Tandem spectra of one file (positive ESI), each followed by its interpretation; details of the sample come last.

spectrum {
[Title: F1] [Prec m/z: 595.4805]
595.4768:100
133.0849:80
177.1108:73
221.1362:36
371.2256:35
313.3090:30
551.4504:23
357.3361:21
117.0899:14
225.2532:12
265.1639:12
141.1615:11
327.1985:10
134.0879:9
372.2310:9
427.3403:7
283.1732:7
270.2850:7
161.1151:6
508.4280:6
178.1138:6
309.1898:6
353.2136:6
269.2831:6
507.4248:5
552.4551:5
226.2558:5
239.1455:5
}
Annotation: Ion C32H67O9+, likely [M+H]+ of C32H66O9; structure open. This scan alone may not settle the call. (p = 0.84). RT 8.0 min.
Chance of each structure for C32H66O9 [M+H]+: CCCCCCCCCCCCCCCCOCCOCCOCCOCCOCCOCCOCCOCCO (0.27); none of these (0.73)
Peak assignments: 117.0899: C6H13O2+; 141.1615: C10H21+; 161.1151: C8H17O3+; 239.1455: C10H23O6+; 265.1639: C12H25O6+; 269.2831: C18H37O+; 283.1732: C12H27O7+; 309.1898: C14H29O7+; 313.3090: C20H41O2+; 327.1985: C14H31O8+; 353.2136: C16H33O8+; 357.3361: C22H45O3+; 371.2256: C16H35O9+; 507.4248: C28H59O7+ (C4H8O2 lost); 551.4504: C30H63O8+ (C2H4O lost); 595.4768: C32H67O9+ precursor

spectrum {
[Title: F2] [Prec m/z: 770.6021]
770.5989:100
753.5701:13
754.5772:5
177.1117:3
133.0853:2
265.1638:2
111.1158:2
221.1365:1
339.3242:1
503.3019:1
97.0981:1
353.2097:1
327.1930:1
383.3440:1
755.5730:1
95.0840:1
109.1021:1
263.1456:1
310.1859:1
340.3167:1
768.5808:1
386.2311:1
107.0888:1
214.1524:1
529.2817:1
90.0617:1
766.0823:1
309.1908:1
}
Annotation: Best ion formula, uncertain: C40H84NO12+. (p = 0.73). RT 8.0 min.
Chance of each structure for C40H80O12 [M+NH4]+: CCCCCCCCC=CCCCCCCCCOCCOCCOCCOCCOCCOCCOCCOCCOCCOCCOCCO (in silico) (0.15); none of these (0.85)
Peak assignments: 95.0840: C7H11+; 109.1021: C8H13+; 111.1158: C8H15+; 133.0853: C6H13O3+; 177.1117: C8H17O4+; 221.1365: C10H21O5+; 263.1456: C12H23O6+; 265.1638: C12H25O6+; 309.1908: C14H29O7+; 310.1859: C13H28NO7+; 327.1930: C21H27O3+; 339.3242: C22H43O2+; 340.3167: C21H42NO2+; 353.2097: C23H29O3+; 386.2311: C23H32NO4+; 503.3019: C22H47O12+; 753.5701: C40H81O12+ (NH3 lost); 770.5989: C40H84NO12+ precursor

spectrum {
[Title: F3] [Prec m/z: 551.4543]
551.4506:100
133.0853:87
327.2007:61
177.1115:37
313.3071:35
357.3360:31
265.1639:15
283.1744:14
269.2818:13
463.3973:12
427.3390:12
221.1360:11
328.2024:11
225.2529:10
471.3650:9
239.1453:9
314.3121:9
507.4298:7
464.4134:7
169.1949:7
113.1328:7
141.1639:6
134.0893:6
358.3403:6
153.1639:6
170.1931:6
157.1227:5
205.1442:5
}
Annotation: Best ion formula, uncertain: C30H63O8+. This scan alone may not settle the call. (p = 0.70). RT 8.0 min.
Chance of each structure for C30H62O8 [M+H]+: CCCCCCCCCCCCCCCCOCCOCCOCCOCCOCCOCCOCCO (0.23); CCCCCCCCC(CCCCCC)COCCOCCOCCOCCOCCOCCOCCO (0.05); CC(C)(C)OCCCCCCCCCCCCCCOCCOCCOCCOCCOCCOCCO (0.03); none of these (0.69)
Peak assignments: 113.1328: C8H17+; 141.1639: C10H21+; 153.1639: C11H21+; 157.1227: C9H17O2+; 169.1949: C12H25+; 205.1442: C10H21O4+; 239.1453: C10H23O6+; 265.1639: C12H25O6+; 269.2818: C18H37O+; 283.1744: C12H27O7+; 313.3071: C20H41O2+; 327.2007: C14H31O8+; 357.3360: C22H45O3+ (C8H18O5 lost); 463.3973: C26H55O6+ (C4H8O2 lost); 471.3650: C27H51O6+ (C3H12O2 lost); 551.4506: C30H63O8+ precursor

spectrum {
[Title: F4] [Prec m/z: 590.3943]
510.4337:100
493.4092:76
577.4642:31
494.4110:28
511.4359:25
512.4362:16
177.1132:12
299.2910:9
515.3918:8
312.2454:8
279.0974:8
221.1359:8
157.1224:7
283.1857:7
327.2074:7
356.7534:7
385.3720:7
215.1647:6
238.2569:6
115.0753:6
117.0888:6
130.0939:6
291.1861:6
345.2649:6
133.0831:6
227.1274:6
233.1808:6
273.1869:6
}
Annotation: Best ion formula, uncertain: C27H60NO10S+. This scan alone may not settle the call. RT 8.2 min.

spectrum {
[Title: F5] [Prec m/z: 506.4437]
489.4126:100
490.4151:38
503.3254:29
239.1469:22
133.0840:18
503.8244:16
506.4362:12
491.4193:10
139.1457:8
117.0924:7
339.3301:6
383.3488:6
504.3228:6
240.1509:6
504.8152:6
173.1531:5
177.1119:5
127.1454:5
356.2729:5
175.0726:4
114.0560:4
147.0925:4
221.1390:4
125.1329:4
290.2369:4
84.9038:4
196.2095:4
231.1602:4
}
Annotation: [M+NH4]+ of C28H56O6; a weak lead is CCCCCCCCC=CCCCCCCCCOCCOCCOCCOCCOCCO or something close to it. (p = 0.54). RT 8.1 min.
Chance of each structure for C28H56O6 [M+NH4]+: CCCCCCCCC=CCCCCCCCCOCCOCCOCCOCCOCCO (0.54); none of these (0.46)
Peak assignments: 125.1329: C9H17+; 139.1457: C10H19+; 173.1531: C10H21O2+; 239.1469: C10H23O6+; 489.4126: C28H57O6+ (NH3 lost); 506.4362: C28H60NO6+ precursor

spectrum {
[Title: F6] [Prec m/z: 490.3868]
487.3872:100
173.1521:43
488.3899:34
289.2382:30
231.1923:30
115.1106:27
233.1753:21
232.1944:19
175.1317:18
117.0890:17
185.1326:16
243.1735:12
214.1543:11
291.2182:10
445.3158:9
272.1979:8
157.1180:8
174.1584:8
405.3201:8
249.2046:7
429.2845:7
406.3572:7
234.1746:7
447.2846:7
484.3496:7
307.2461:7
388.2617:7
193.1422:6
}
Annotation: Best ion formula, uncertain: C30H52NO4+. This scan alone may not settle the call. (p = 0.70). RT 8.0 min.
Peak assignments: 115.1106: C7H15O+; 117.0890: C6H13O2+; 173.1521: C10H21O2+; 175.1317: C9H19O3+; 185.1326: C14H17+; 193.1422: C9H21O4+; 231.1923: C13H27O3+; 233.1753: C12H25O4+; 243.1735: C17H23O+; 249.2046: C13H29O4+; 272.1979: C18H26NO+

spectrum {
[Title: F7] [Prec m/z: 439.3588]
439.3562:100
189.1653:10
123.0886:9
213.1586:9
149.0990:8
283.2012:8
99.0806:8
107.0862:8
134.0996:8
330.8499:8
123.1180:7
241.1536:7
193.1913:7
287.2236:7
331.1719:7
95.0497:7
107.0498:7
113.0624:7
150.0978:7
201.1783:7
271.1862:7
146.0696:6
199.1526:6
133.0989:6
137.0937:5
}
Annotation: Best ion formula, uncertain: C30H47O2+. This scan alone may not settle the call. RT 8.3 min.

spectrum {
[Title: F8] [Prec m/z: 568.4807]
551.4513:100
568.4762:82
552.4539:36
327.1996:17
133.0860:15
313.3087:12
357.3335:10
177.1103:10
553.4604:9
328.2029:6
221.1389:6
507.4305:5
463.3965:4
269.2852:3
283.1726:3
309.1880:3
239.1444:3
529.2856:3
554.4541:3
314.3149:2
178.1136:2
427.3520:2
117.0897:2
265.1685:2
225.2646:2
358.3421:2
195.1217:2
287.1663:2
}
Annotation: [M+NH4]+ of C30H62O8; a weak lead is CCCCCCCCCCCCCCCCOCCOCCOCCOCCOCCOCCOCCO or something close to it. Likely class: Organooxygen compounds. (p = 0.55). RT 7.9 min.
Chance of each structure for C30H62O8 [M+NH4]+: CCCCCCCCCCCCCCCCOCCOCCOCCOCCOCCOCCOCCO (0.55); CCCCCCCCC(CCCCCC)COCCOCCOCCOCCOCCOCCOCCO (0.04); none of these (0.41)
Peak assignments: 327.1996: C14H31O8+; 463.3965: C26H55O6+ (C4H11NO2 lost); 551.4513: C30H63O8+ (NH3 lost); 568.4762: C30H66NO8+ precursor

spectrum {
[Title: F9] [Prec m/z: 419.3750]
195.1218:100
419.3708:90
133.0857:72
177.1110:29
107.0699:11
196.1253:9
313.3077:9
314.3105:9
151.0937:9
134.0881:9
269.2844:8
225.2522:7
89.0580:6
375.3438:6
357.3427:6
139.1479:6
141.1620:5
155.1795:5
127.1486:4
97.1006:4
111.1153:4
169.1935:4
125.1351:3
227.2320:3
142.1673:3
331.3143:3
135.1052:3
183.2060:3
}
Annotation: [M+H]+ of C24H50O5; a weak lead is 2-[2-[2-(2-hexadecoxyethoxy)ethoxy]ethoxy]ethanol, CCCCCCCCCCCCCCCCOCCOCCOCCOCCO or something close to it. Likely class: Organooxygen compounds. (p = 0.57). RT 8.1 min.
Chance of each structure for C24H50O5 [M+H]+: 2-[2-[2-(2-hexadecoxyethoxy)ethoxy]ethoxy]ethanol, CCCCCCCCCCCCCCCCOCCOCCOCCOCCO (0.57); none of these (0.43)
Peak assignments: 107.0699: C4H11O3+; 127.1486: C9H19+; 139.1479: C10H19+; 141.1620: C10H21+; 151.0937: C6H15O4+; 155.1795: C11H23+; 195.1218: C8H19O5+; 269.2844: C18H37O+ (C6H14O4 lost); 313.3077: C20H41O2+ (C4H10O3 lost); 375.3438: C22H47O4+ (C2H4O lost); 419.3708: C24H51O5+ precursor

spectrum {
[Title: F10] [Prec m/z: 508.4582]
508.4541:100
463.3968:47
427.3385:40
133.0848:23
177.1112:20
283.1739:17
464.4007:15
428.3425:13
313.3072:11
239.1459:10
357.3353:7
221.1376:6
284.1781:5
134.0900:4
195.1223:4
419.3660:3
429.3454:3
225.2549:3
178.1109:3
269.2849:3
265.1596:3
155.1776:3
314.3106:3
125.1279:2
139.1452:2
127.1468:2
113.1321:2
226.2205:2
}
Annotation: Best ion formula, uncertain: C28H62NO6+. (p = 0.61). RT 8.0 min.
Chance of each structure for C28H58O6 [M+NH4]+: 2-[2-[2-[2-(2-octadecoxyethoxy)ethoxy]ethoxy]ethoxy]ethanol, CCCCCCCCCCCCCCCCCCOCCOCCOCCOCCOCCO (0.41); CCCCCCCCCCCCCCCCOCCOCCOCCOCCOCCOCC (0.09); none of these (0.50)
Peak assignments: 113.1321: C8H17+; 127.1468: C9H19+; 155.1776: C11H23+; 195.1223: C8H19O5+; 225.2549: C16H33+; 239.1459: C10H23O6+; 269.2849: C18H37O+; 419.3660: C24H51O5+ (C4H11NO lost); 463.3968: C26H55O6+ (C2H7N lost); 508.4541: C28H62NO6+ precursor

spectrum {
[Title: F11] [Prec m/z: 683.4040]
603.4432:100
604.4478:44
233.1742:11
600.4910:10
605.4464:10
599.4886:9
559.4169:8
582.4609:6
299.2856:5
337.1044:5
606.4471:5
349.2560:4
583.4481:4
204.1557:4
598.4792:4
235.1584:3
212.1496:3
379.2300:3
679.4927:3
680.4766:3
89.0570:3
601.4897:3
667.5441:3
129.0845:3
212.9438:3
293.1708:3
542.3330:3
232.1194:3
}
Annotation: Ion C31H64NaO12S+, likely [M+Na]+ of C31H64O12S; structure open. (p = 0.82). RT 8.2 min.
Chance of each structure for C31H64O12S [M+Na]+: CCCCCCCCCCCCCCCOCCOCCOCCOCCOCCOCCOCCOCCOS(=O)(=O)O (in silico) (0.19); none of these (0.81)
Peak assignments: 233.1742: C12H25O4+; 559.4169: C29H60NaO8+ (C2H4O4S lost); 603.4432: C31H64NaO9+ (SO3 lost)

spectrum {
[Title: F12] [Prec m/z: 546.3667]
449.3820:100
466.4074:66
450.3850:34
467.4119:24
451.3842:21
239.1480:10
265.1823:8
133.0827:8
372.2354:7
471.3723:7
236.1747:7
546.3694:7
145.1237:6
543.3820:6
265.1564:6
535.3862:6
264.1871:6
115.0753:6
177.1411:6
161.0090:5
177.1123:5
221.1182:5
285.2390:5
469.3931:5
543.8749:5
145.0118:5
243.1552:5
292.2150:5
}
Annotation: [M+NH4]+ of C25H52O9S; a weak lead is CCCCCCCCCCCCCCCOCCOCCOCCOCCOCCOS(=O)(=O)O or something close to it. RT 8.0 min.

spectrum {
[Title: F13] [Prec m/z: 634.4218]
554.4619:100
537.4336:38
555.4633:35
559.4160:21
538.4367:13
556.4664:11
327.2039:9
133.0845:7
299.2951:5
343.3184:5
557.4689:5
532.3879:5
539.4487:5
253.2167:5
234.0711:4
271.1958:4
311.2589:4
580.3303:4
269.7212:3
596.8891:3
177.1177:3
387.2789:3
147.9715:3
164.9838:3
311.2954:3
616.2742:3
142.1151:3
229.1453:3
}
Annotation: Ion C29H64NO11S+, likely [M+NH4]+ of C29H60O11S; structure open. RT 8.2 min.

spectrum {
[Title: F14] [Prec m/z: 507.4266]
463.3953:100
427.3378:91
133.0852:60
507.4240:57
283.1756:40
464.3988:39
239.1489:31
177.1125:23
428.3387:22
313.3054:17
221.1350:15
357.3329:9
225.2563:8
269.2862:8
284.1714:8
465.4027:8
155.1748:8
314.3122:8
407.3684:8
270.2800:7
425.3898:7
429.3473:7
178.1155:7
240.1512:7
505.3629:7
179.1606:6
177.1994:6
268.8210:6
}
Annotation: Best ion formula, uncertain: C28H59O7+. (p = 0.56). RT 8.0 min.
Chance of each structure for C28H58O7 [M+H]+: CCCCCCCCCCCCCCCCOCCOCCOCCOCCOCCOCCO (0.37); none of these (0.63)
Peak assignments: 221.1350: C10H21O5+; 225.2563: C16H33+; 239.1489: C10H23O6+; 283.1756: C12H27O7+; 313.3054: C20H41O2+ (C8H18O5 lost); 357.3329: C22H45O3+ (C6H14O4 lost); 427.3378: C25H47O5+ (C3H12O2 lost); 463.3953: C26H55O6+ (C2H4O lost); 507.4240: C28H59O7+ precursor

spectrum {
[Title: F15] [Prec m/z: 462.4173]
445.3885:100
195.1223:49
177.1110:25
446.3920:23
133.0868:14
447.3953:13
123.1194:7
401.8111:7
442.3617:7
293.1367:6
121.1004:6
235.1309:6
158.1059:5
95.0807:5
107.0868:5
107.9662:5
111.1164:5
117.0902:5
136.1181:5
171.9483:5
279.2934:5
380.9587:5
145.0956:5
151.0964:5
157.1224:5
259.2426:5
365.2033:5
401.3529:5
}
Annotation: [M+NH4]+ of C26H52O5; a weak lead is 2-[2-[2-(2-octadec-9-enoxyethoxy)ethoxy]ethoxy]ethanol, CCCCCCCCC=CCCCCCCCCOCCOCCOCCOCCO or something close to it. Likely class: Organooxygen compounds. (p = 0.62). RT 8.2 min.
Chance of each structure for C26H52O5 [M+NH4]+: 2-[2-[2-(2-octadec-9-enoxyethoxy)ethoxy]ethoxy]ethanol, CCCCCCCCC=CCCCCCCCCOCCOCCOCCOCCO (0.62); none of these (0.38)
Peak assignments: 107.0868: C8H11+; 111.1164: C8H15+; 117.0902: C6H13O2+; 121.1004: C9H13+; 151.0964: C6H15O4+; 157.1224: C9H17O2+; 195.1223: C8H19O5+; 445.3885: C26H53O5+ (NH3 lost)

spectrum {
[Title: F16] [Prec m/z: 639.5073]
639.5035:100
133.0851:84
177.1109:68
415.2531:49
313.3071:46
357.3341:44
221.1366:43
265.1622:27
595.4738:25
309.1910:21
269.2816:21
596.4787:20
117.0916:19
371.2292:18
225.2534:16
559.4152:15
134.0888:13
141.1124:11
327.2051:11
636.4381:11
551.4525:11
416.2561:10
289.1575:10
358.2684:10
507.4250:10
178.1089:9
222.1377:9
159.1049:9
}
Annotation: Best ion formula, uncertain: C34H71O10+. This scan alone may not settle the call. (p = 0.59). RT 7.9 min.
Chance of each structure for C34H70O10 [M+H]+: CCCCCCCCCCCCCCCCOCCOCCOCCOCCOCCOCCOCCOCCOCCO (0.17); CC(C)(C)OCCCCCCCCCCCCCCOCCOCCOCCOCCOCCOCCOCCOCCO (0.03); none of these (0.80)
Peak assignments: 117.0916: C6H13O2+; 265.1622: C12H25O6+; 269.2816: C18H37O+; 309.1910: C14H29O7+; 313.3071: C20H41O2+; 357.3341: C22H45O3+; 371.2292: C16H35O9+; 415.2531: C18H39O10+; 507.4250: C28H59O7+ (C6H12O3 lost); 551.4525: C30H63O8+ (C4H8O2 lost); 559.4152: C31H59O8+ (C3H12O2 lost); 595.4738: C32H67O9+ (C2H4O lost); 639.5035: C34H71O10+ precursor

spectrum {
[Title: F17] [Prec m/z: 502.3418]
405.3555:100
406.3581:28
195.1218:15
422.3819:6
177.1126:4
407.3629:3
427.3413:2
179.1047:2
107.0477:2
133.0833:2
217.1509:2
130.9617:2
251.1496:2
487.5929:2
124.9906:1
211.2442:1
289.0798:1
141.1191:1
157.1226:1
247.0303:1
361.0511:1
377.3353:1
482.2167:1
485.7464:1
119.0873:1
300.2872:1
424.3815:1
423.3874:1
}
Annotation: [M+NH4]+ of C23H48O8S; a weak lead is CCCCCCCCCCCCCCCOCCOCCOCCOCCOS(=O)(=O)O or something close to it. (p = 0.53). RT 8.0 min.
Chance of each structure for C23H48O8S [M+NH4]+: CCCCCCCCCCCCCCCOCCOCCOCCOCCOS(=O)(=O)O (0.53); none of these (0.47)
Peak assignments: 195.1218: C8H19O5+; 405.3555: C23H49O5+ (H3NO3S lost)

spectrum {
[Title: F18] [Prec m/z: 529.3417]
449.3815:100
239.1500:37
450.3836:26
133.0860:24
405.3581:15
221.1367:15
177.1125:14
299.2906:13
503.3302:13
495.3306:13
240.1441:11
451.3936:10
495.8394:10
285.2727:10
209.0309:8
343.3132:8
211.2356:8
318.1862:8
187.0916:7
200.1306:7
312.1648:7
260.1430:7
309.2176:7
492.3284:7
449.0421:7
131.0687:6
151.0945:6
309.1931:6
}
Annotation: Ion C25H53O9S+, likely [M+H]+ of C25H52O9S; structure open. This scan alone may not settle the call. (p = 0.83). RT 8.1 min.
Chance of each structure for C25H52O9S [M+H]+: CCCCCCCCCCCCCCCOCCOCCOCCOCCOCCOS(=O)(=O)O (0.38); none of these (0.62)
Peak assignments: 131.0687: C6H11O3+; 133.0860: C6H13O3+; 151.0945: C6H15O4+; 177.1125: C8H17O4+; 239.1500: C10H23O6+; 299.2906: C19H39O2+; 405.3581: C23H49O5+ (C2H4O4S lost); 449.3815: C25H53O6+ (SO3 lost)

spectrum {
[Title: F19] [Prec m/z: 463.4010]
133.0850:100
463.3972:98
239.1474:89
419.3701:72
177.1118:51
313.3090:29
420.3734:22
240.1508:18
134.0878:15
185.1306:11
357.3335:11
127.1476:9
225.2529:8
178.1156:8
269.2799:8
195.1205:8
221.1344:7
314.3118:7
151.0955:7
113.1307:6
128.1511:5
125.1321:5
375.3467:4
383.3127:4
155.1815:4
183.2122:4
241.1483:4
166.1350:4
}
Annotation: Best ion formula, uncertain: C26H55O6+. This scan alone may not settle the call. (p = 0.75). RT 8.0 min.
Chance of each structure for C26H54O6 [M+H]+: 2-[2-[2-[2-(2-hexadecoxyethoxy)ethoxy]ethoxy]ethoxy]ethanol, CCCCCCCCCCCCCCCCOCCOCCOCCOCCOCCO (0.24); CCCCCCCCC(CCCCCC)COCCOCCOCCOCCOCCO (0.03); CCCCCCCCCCOCCOCCOCCOCCOCCOCCCCCC (0.03); CCCCCCCCCCCCCC(CC)OCCOCCOCCOCCOCCO (0.03); CCCCCCCCOCCOCCOCCOCCOCCOCCCCCCCC (0.03); none of these (0.64)
Peak assignments: 113.1307: C8H17+; 125.1321: C9H17+; 127.1476: C9H19+; 151.0955: C6H15O4+; 185.1306: C14H17+; 195.1205: C8H19O5+; 239.1474: C10H23O6+; 269.2799: C18H37O+ (C8H18O5 lost); 313.3090: C20H41O2+ (C6H14O4 lost); 357.3335: C22H45O3+ (C4H10O3 lost); 375.3467: C22H47O4+ (C4H8O2 lost); 383.3127: C23H43O4+ (C3H12O2 lost); 419.3701: C24H51O5+ (C2H4O lost); 463.3972: C26H55O6+ precursor

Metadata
Sample origin: Homo sapiens
MS platform: maXis
This injection: material: skin swab
Title: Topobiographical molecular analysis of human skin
